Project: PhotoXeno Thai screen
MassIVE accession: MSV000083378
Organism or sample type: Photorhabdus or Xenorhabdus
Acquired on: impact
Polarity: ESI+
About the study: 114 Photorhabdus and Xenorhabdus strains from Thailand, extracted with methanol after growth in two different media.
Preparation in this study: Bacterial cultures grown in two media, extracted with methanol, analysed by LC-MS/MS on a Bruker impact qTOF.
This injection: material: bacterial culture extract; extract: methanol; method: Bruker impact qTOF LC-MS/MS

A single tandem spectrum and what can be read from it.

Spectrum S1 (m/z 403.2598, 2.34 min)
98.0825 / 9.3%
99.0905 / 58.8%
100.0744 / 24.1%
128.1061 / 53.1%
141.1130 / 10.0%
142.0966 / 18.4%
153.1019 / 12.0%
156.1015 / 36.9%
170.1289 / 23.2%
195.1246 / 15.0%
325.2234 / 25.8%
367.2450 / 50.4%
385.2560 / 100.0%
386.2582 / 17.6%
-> Ion formula probably C17H35N6O5+. This ion alone may not settle the call.
Peaks:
- m/z 385.2560 C17H33N6O4+
- m/z 367.2450 C17H31N6O3+
- m/z 325.2234 C16H29N4O3+
- m/z 170.1289 C8H16N3O+
- m/z 156.1015 C8H14NO2+
- m/z 153.1019 C8H13N2O+
- m/z 142.0966 C6H12N3O+
- m/z 141.1130 C6H13N4+
- m/z 128.1061 C7H14NO+
- m/z 100.0744 C5H10NO+
- m/z 99.0905 C5H11N2+
